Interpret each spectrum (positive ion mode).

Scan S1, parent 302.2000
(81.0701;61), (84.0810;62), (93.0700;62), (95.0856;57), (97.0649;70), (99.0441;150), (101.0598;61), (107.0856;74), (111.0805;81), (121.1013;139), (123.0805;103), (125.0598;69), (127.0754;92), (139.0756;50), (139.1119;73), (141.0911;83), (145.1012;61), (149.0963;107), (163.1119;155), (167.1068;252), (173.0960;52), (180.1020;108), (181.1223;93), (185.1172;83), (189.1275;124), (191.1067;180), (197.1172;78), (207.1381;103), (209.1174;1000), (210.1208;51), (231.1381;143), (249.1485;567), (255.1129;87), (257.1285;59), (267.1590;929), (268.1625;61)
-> Fragments with one fitting formula: 107.0856 C8H11+, 95.0856 C7H11+, 93.0700 C7H9+, 84.0810 C5H10N+, 81.0701 C6H9+. Elutes at 163 s.

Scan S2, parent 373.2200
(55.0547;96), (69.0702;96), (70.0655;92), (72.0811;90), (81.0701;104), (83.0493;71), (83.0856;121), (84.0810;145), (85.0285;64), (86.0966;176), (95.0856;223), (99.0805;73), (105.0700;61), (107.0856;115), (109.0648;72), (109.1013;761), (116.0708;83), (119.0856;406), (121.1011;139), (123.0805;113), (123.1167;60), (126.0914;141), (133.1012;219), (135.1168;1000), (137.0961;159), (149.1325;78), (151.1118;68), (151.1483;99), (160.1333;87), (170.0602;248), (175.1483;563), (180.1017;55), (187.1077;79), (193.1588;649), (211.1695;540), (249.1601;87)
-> Precursor loses C6H10O5 to 211.1695, C6H12O6 to 193.1588. Fragments with one fitting formula: 151.1483 C11H19+, 149.1325 C11H17+, 123.1167 C9H15+, 119.0856 C9H11+, 116.0708 C5H10NO2+, 109.1013 C8H13+, 107.0856 C8H11+, 105.0700 C8H9+, 95.0856 C7H11+, 86.0966 C5H12N+, 85.0285 C4H5O2+, 84.0810 C5H10N+, 83.0856 C6H11+, 81.0701 C6H9+, 72.0811 C4H10N+, 70.0655 C4H8N+, 69.0702 C5H9+, 55.0547 C4H7+. Possible markers: 86.0966 (leucine or isoleucine immonium). Elutes at 164 s.

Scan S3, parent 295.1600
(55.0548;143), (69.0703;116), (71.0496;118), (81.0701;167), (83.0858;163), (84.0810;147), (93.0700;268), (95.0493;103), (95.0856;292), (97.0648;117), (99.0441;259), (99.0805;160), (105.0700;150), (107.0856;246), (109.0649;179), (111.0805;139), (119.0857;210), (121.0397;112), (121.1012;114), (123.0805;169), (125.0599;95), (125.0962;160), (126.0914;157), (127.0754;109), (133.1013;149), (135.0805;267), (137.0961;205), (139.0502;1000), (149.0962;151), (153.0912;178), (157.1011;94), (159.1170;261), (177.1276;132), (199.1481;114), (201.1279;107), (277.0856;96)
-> Fragments with one fitting formula: 95.0856 C7H11+, 93.0700 C7H9+, 84.0810 C5H10N+, 83.0858 C6H11+, 81.0701 C6H9+, 69.0703 C5H9+, 55.0548 C4H7+. Elutes at 165 s.

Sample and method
Organism or sample type: Homo sapiens
Instrument: Q Exactive
Preparation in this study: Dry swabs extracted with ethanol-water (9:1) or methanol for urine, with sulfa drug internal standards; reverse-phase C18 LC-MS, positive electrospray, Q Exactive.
Sample metadata: extract: ethanol-water (9:1); method: C18 positive ESI, Q Exactive; material: feces; clinical group: healthy
Data set: Amerindians UrbanizationGradient
